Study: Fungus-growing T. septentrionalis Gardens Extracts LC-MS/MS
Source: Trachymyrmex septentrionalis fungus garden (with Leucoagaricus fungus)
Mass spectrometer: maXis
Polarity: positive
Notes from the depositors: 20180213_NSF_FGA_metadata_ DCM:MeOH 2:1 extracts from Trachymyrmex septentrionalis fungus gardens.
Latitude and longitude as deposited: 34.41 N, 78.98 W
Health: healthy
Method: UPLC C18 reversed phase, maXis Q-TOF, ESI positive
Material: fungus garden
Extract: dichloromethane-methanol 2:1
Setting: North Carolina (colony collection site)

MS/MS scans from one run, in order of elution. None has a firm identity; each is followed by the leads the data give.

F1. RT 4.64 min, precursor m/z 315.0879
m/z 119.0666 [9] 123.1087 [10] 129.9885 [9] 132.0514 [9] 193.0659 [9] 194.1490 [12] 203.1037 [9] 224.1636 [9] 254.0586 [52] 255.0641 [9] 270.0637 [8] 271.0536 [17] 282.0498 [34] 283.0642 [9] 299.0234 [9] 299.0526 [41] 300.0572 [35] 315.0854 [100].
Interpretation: Likely formula C17H14O6 ([M+H]+, ion C17H15O6+).

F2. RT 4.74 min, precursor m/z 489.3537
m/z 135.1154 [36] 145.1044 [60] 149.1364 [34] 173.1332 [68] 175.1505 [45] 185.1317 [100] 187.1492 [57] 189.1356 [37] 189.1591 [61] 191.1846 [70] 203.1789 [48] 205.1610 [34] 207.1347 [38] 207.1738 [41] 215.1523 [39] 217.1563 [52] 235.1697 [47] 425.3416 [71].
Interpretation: By mass alone: 173.1332 C13H17+.

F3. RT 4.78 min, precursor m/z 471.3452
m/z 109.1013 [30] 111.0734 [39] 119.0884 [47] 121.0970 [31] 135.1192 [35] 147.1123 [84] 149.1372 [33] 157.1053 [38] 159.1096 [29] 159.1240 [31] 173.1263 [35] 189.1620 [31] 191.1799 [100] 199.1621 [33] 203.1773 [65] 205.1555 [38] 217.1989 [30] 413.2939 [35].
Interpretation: The ion is C30H47O4+. This scan alone may not settle the call. Some main peaks are unassigned, so the spectrum may be mixed.

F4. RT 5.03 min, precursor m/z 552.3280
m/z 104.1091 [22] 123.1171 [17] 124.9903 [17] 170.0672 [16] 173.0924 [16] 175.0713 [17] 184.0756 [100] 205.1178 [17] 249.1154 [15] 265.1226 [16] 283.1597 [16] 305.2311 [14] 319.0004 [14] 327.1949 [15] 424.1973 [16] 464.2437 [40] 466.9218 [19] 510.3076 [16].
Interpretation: Tentative composition C26H51NO9P+. This scan alone may not settle the call. Confidence 0.78.
Annotated peaks: 123.1171 = C9H15+ | 170.0672 = C4H12NO6+ | 184.0756 = C12H10NO+ | 249.1154 = C17H15NO+• | 265.1226 = C18H17O2+ | 305.2311 = C16H33O5+ | 327.1949 = C14H32O6P+ | 464.2437 = C21H39NO8P+ (loss of C5H12O)

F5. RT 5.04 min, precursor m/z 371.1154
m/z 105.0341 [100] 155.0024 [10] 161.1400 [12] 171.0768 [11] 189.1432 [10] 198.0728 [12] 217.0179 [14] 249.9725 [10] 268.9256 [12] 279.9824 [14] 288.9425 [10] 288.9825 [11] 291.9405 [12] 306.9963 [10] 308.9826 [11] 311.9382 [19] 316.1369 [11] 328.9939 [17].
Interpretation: Tentative composition C20H20ClN2O3+. Some main peaks are unassigned, so the spectrum may be mixed.

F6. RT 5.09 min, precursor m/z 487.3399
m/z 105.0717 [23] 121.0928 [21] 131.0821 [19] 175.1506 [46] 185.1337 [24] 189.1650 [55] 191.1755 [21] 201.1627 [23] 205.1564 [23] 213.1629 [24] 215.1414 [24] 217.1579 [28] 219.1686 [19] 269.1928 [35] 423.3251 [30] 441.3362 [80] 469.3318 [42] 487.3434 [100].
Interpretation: Likely formula C30H46O5 ([M+H]+, ion C30H47O5+).

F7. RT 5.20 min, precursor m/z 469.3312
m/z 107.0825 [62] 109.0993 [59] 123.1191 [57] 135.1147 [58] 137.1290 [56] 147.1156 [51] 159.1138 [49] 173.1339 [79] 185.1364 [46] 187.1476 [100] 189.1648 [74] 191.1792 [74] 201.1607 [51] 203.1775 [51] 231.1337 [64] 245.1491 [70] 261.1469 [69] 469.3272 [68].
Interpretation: By mass alone: 173.1339 C13H17+.

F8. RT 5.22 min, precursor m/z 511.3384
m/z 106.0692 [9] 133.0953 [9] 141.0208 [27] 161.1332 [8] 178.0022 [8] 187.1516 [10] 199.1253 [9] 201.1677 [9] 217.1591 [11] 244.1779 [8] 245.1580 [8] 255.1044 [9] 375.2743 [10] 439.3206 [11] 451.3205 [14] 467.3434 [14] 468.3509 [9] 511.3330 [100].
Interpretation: Mass differences fit C2H4O2 to 451.3205. By mass alone: 161.1332 C12H17+.

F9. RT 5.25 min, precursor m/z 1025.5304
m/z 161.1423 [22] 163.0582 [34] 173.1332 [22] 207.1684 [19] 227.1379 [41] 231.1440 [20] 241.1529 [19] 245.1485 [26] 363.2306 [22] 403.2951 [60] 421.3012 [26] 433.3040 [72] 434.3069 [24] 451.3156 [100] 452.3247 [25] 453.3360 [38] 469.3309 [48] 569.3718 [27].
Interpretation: Tentative composition C50H69N14O10+. Confidence 0.65.
Annotated peaks: 173.1332 = C13H17+
Ranked candidates for C50H68N14O10 [M+H]+: Bremelanotide, CCCCC(NC(C)=O)C(=O)NC1CC(=O)NCCCCC(C(=O)O)NC(=O)C(Cc2c[nH]c3ccccc23)NC(=O)C(CCCNC(=N)N)NC(=O)C(Cc2ccccc2)NC(=O)C(Cc2cnc[nH]2)NC1=O: 0.25 | not listed: 0.75

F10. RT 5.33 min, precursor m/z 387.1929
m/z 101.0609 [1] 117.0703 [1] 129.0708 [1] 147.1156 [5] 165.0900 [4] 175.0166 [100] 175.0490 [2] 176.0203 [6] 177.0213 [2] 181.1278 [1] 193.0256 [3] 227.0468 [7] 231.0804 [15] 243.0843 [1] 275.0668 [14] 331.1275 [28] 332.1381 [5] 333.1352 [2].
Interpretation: Tentative composition C19H32O6P+. Confidence 0.66.
Annotated peaks: 165.0900 = C10H13O2+ | 175.0166 = C6H8O4P+ | 227.0468 = C10H12O4P+ | 275.0668 = C11H16O6P+
Ranked candidates for C19H31O6P [M+H]+: CC(C)(C)c1ccc(OP2(=O)OCC(CO)(CO)CO2)c(C(C)(C)C)c1 (in silico): 0.18 | not listed: 0.82

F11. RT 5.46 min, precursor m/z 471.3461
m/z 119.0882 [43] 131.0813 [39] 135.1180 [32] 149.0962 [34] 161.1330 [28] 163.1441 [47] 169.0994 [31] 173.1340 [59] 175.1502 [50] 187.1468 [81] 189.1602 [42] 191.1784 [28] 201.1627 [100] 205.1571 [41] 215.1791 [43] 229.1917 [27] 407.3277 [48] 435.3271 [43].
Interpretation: The ion is C30H47O4+.

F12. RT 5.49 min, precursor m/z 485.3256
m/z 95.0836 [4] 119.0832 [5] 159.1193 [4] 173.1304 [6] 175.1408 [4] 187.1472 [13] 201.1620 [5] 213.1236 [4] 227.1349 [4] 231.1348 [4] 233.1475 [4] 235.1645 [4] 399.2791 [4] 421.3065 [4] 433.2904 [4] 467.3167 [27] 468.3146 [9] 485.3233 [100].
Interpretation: The ion is C30H45O5+. This scan alone may not settle the call.

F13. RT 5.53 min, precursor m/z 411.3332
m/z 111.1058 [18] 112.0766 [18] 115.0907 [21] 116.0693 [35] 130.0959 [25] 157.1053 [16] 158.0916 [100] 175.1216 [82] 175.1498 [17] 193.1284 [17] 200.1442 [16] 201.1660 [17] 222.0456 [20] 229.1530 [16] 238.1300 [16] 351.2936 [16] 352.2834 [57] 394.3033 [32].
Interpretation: Candidate ion formulas, none certain: C22H43N4O3+ 0.76. The first would be C22H42N4O3 as [M+H]+. If C22H43N4O3+: fragment formulas: 352.2834 C21H38NO3+, 229.1530 C11H21N2O3+, 200.1442 C14H18N+, 193.1284 C6H17N4O3+, 158.0916 C6H12N3O2+, 112.0766 C6H10NO+. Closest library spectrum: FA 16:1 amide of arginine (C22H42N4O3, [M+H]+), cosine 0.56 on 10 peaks; too weak to name it.

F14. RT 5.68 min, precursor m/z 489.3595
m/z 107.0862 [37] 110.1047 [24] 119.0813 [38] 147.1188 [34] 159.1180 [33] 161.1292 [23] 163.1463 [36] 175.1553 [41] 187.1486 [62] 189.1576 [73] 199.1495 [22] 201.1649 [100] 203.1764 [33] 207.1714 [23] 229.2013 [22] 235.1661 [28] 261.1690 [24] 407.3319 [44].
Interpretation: The ion is C30H49O5+. Some main peaks are unassigned, so the spectrum may be mixed.

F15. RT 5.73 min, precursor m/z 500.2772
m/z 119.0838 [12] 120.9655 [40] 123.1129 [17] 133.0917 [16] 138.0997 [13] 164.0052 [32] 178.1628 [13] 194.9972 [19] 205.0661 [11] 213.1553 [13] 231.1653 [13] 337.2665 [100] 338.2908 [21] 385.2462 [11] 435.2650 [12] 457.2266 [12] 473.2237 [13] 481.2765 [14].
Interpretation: Tentative composition C23H44NNaO7P+. Another ion of the same compound would help confirm this.

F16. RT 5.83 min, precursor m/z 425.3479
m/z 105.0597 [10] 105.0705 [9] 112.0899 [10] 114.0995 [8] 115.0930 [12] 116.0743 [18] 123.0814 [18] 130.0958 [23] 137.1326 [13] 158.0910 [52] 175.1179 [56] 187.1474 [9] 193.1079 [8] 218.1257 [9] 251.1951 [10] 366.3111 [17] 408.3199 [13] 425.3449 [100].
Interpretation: Mass differences fit NH3 to 408.3199. By mass alone: 137.1326 C10H17+, 123.0814 C8H11O+, 105.0705 C8H9+.

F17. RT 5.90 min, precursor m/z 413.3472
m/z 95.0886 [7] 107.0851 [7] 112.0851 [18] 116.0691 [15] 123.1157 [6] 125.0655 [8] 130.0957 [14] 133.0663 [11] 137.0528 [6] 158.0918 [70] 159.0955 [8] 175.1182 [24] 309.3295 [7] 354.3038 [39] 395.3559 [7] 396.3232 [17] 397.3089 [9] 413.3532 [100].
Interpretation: Mass differences fit NH3 to 396.3232.

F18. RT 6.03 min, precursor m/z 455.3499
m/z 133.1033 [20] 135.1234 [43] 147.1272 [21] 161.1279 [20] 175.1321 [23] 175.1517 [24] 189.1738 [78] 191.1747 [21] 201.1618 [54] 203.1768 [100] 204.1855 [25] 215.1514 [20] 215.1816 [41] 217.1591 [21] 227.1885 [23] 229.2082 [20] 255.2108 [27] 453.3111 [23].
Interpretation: Tentative composition C30H47O3+. Some main peaks are unassigned, so the spectrum may be mixed.

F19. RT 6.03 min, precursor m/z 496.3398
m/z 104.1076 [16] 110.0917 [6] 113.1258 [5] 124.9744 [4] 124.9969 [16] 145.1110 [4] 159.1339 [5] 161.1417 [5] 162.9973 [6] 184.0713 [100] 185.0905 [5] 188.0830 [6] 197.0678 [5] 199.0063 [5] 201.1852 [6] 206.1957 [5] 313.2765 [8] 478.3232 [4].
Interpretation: The ion is C24H51NO7P+.

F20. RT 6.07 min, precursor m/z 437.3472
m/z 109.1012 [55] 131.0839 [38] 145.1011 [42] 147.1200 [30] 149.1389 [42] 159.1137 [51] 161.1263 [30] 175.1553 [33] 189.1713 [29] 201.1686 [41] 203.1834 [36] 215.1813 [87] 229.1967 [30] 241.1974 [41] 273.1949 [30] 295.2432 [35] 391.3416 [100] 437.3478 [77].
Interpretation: Mass differences fit CH2O2 to 391.3416. By mass alone: 149.1389 C5H17N4O+, 145.1011 C11H13+, 109.1012 C8H13+. Candidate ion formulas, none certain: C24H45N4O3+ 0.28.

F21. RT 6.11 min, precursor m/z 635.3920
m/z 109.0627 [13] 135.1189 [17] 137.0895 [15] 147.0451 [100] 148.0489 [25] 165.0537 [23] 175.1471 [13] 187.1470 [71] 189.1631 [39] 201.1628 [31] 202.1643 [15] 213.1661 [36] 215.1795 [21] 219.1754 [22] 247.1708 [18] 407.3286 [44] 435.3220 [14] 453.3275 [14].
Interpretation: Tentative composition C39H55O7+. Confidence 0.81.
Annotated peaks: 147.0451 = C9H7O2+ | 165.0537 = C9H9O3+ | 175.1471 = C13H19+ | 187.1470 = C14H19+ | 189.1631 = C14H21+ | 201.1628 = C15H21+ | 215.1795 = C16H23+ | 219.1754 = C15H23O+ | 247.1708 = C16H23O2+ | 407.3286 = C29H43O+
Ranked candidates for C39H54O7 [M+H]+: 3-O-trans-p-coumaroyltormentic acid, CC1CCC2(C(=O)O)CCC3(C)C(=CCC4C5(C)CC(O)C(OC(=O)C=Cc6ccc(O)cc6)C(C)(C)C5CCC43C)C2C1(C)O: 0.14 | 3-trans-p-Coumaroylrotundic acid, CC1CCC2(C(=O)O)CCC3(C)C(=CCC4C5(C)CCC(OC(=O)C=Cc6ccc(O)cc6)C(C)(CO)C5CCC43C)C2C1(C)O: 0.10 | 3-O-Coumaroylasiatic acid, CC1CCC2(C(=O)O)CCC3(C)C(=CCC4C5(C)CC(O)C(OC(=O)C=Cc6ccc(O)cc6)C(C)(CO)C5CCC43C)C2C1C: 0.08 | 3-O-Coumaroylarjunolic acid, CC1(C)CCC2(C(=O)O)CCC3(C)C(=CCC4C5(C)CC(O)C(OC(=O)C=Cc6ccc(O)cc6)C(C)(CO)C5CCC43C)C2C1: 0.03 | not listed: 0.65

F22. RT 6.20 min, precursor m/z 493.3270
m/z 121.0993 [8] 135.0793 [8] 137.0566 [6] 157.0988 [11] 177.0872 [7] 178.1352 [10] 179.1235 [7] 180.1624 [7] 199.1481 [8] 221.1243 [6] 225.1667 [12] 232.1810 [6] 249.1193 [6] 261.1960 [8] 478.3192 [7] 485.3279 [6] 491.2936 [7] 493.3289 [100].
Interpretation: The ion is C30H46NaO4+. Another ion of the same compound would help confirm this.

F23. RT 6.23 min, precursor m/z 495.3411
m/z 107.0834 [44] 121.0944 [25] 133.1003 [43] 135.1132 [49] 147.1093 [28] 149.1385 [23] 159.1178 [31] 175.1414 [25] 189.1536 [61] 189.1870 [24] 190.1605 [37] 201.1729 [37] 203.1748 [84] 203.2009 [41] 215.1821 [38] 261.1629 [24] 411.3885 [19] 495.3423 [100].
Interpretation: By mass alone: 159.1178 C12H15+.

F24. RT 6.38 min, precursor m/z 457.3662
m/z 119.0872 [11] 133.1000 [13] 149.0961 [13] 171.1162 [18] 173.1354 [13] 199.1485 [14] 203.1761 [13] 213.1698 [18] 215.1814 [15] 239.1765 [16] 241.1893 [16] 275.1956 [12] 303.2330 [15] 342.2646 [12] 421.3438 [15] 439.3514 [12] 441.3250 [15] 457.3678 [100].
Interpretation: The ion is C30H49O3+.

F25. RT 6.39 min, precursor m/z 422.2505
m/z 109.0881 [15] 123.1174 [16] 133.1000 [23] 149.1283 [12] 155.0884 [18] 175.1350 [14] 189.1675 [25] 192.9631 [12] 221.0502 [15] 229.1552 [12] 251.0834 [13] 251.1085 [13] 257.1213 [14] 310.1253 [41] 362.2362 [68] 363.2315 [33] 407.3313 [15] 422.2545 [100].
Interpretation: Tentative composition C21H37NNaO6+. Another ion of the same compound would help confirm this.
